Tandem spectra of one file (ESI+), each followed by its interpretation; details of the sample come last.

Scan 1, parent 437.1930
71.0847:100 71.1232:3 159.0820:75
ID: Tentative composition C24H30NaO6+. This scan alone may not settle the call. Estimated probability 0.86. Eluted at 11.0 min.
Fragment ions: 71.0847 C5H11+

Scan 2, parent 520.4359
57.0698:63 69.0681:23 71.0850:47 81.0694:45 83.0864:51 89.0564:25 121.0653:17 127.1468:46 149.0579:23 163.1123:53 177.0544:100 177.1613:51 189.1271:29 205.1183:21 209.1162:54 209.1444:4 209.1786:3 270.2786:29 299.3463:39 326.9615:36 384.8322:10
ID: Tentative composition C32H58NO4+. Estimated probability 0.67. Eluted at 11.1 min.
Fragment ions: 270.2786 C17H36NO+; 209.1162 C12H17O3+; 189.1271 C13H17O+; 177.0544 C10H9O3+; 163.1123 C11H15O+; 121.0653 C8H9O+; 83.0864 C6H11+; 81.0694 C6H9+; 71.0850 C5H11+; 57.0698 C4H9+

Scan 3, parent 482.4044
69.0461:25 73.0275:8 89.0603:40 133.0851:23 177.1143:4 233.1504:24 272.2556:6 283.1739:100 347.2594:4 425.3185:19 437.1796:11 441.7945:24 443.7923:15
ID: Likely formula C25H52O7 ([M+NH4]+, ion C25H56NO7+). Class: Organooxygen compounds. This scan alone may not settle the call. Estimated probability 0.90. Eluted at 11.1 min.
Chance of each structure for C25H52O7 [M+NH4]+: CCCCCCCCCCCCCOCCOCCOCCOCCOCCOCCO: 0.44; CC(C)CCCCCCCCCCOCCOCCOCCOCCOCCOCCO: 0.05; not listed: 0.51
Fragment ions: 283.1739 C12H27O7+ (C13H29N lost); 73.0275 C3H5O2+

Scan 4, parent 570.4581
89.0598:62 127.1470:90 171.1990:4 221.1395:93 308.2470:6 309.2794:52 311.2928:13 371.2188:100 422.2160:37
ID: Tentative composition C29H64NO9+. This scan alone may not settle the call. Eluted at 11.5 min.

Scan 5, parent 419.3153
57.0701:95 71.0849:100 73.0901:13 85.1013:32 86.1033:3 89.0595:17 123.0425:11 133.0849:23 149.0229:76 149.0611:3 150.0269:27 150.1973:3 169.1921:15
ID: Low-mass fragments fit 89.0595 C4H9O2+, 85.1013 C6H13+, 71.0849 C5H11+, 57.0701 C4H9+. Possible markers: 89.0595 (polyethylene glycol unit). No confident formula. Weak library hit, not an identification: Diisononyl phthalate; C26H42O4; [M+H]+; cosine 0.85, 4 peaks. Eluted at 11.5 min.

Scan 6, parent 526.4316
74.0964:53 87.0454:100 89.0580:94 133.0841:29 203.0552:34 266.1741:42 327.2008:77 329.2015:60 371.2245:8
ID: Tentative composition C27H60NO8+. Eluted at 11.6 min.

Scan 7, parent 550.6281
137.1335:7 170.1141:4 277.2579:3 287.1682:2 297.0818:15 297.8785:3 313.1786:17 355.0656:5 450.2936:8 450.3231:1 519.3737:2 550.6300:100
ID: Tentative composition C38H80N+. Eluted at 11.7 min.

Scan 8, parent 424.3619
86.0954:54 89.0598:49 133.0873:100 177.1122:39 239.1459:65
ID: Tentative composition C22H50NO6+. This spectrum alone may not be enough to confirm it. Eluted at 11.7 min.

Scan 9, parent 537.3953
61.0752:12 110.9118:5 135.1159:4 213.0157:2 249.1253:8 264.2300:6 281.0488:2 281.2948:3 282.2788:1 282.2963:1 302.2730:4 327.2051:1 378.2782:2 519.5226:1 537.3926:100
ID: Tentative composition C35H53O4+. This scan alone may not settle the call. Eluted at 11.7 min.

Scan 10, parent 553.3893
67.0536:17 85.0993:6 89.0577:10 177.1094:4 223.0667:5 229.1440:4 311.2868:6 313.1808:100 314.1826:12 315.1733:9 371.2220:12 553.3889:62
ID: Tentative composition C30H58NaO5S+. Estimated probability 0.71. Eluted at 11.8 min.
Chance of each structure for C30H58O5S [M+Na]+: Didodecyl 3,3'-sulphinylbispropionate, CCCCCCCCCCCCOC(=O)CC[S+]([O-])CCC(=O)OCCCCCCCCCCCC: 0.21; not listed: 0.79
Fragment ions: 553.3889 C30H58NaO5S+ precursor; 371.2220 C18H36NaO4S+ (C12H22O lost); 313.1808 C15H30NaO3S+; 67.0536 C5H7+

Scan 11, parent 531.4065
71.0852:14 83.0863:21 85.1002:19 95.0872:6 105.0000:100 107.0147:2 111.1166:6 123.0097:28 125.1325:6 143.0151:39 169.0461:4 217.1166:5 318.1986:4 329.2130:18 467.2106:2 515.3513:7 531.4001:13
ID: Likely CCCCCCCCCCCCOC(=O)CCSCCC(=O)OCCCCCCC(O)CCCCC or a close isomer (C30H58O5S, [M+H]+). Estimated probability 0.74. Eluted at 11.8 min.
Chance of each structure for C30H58O5S [M+H]+: Didodecyl 3,3'-sulphinylbispropionate, CCCCCCCCCCCCOC(=O)CC[S+]([O-])CCC(=O)OCCCCCCCCCCCC: 0.30; CCCCCCCCCCCCOC(=O)CCSCC(O)C(=O)OCCCCCCCCCCCC: 0.06; CCCCCCCCCCCCOC(=O)CCSCCC(=O)OCCCCCCC(O)CCCCC: 0.05; not listed: 0.59
Fragment ions: 329.2130 C18H33O3S+; 143.0151 C6H7O2S+; 125.1325 C9H17+; 111.1166 C8H15+; 105.0000 C3H5O2S+; 85.1002 C6H13+; 83.0863 C6H11+; 71.0852 C5H11+

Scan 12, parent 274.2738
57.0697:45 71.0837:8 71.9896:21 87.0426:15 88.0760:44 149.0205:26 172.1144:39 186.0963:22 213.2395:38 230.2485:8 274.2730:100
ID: The ion is C16H36NO2+. Eluted at 11.8 min.

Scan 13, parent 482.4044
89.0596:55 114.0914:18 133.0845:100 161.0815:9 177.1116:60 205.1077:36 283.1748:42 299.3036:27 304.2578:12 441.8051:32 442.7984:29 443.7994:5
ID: Likely formula C25H52O7 ([M+NH4]+, ion C25H56NO7+). Class: Organooxygen compounds. This scan alone may not settle the call. Estimated probability 0.84. Eluted at 11.8 min.
Chance of each structure for C25H52O7 [M+NH4]+: CCCCCCCCCCCCCOCCOCCOCCOCCOCCOCCO: 0.22; CCCCCCCCCCCC(C)OCCOCCOCCOCCOCCOCCO (in silico): 0.05; not listed: 0.73
Fragment ions: 283.1748 C12H27O7+ (C13H29N lost); 205.1077 C9H17O5+; 161.0815 C7H13O4+

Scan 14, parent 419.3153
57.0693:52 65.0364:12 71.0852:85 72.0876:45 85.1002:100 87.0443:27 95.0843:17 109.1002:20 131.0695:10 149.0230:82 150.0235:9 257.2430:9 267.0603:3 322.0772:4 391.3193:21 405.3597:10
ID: Likely formula C26H42O4 ([M+H]+, ion C26H43O4+). Class: Benzene and substituted derivatives. This scan alone may not settle the call. Estimated probability 0.77. Eluted at 11.9 min.
Chance of each structure for C26H42O4 [M+H]+: Diisononyl phthalate, CC(C)CCCCCCOC(=O)c1ccccc1C(=O)OCCCCCCC(C)C: 0.27; Octyl decyl phthalate, CCCCCCCCCCOC(=O)c1ccccc1C(=O)OCCCCCCCC: 0.04; Dinonyl phthalate, CCCCCCCCCOC(=O)c1ccccc1C(=O)OCCCCCCCCC: 0.03; not listed: 0.66
Fragment ions: 391.3193 C25H43O3+ (CO lost); 149.0230 C8H5O3+; 131.0695 C6H11O3+; 109.1002 C8H13+; 87.0443 C4H7O2+; 85.1002 C6H13+; 71.0852 C5H11+; 57.0693 C4H9+

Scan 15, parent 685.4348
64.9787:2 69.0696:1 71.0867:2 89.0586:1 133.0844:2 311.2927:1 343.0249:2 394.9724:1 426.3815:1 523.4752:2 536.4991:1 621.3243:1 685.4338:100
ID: Tentative composition C42H63NaO4P+. This ion alone may not settle the call. Eluted at 11.9 min.

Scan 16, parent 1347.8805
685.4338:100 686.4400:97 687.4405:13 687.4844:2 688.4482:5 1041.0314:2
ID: The ion is C84H126NaO8P2+. This ion alone may not settle the call. Some main peaks are unassigned, so the spectrum may be mixed. Eluted at 12.0 min.

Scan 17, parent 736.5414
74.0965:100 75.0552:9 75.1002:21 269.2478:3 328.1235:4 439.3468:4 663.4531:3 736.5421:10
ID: Tentative composition C51H71NNaO+. Estimated probability 0.66. Eluted at 12.0 min.
Fragment ions: 736.5421 C51H71NNaO+ precursor; 74.0965 C4H12N+

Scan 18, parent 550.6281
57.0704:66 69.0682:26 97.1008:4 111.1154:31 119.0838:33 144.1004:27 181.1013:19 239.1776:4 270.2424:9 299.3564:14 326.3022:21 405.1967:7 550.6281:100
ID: The ion is C38H80N+. Eluted at 12.0 min.

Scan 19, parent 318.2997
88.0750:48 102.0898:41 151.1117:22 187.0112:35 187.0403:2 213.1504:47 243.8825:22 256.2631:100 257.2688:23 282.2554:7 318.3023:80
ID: Low-mass fragments fit 88.0750 C4H10NO+. No confident formula. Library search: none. Eluted at 12.1 min.

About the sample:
Organism: Tunicata
MS platform: 6545 Q-TOF LC/MS
Preparation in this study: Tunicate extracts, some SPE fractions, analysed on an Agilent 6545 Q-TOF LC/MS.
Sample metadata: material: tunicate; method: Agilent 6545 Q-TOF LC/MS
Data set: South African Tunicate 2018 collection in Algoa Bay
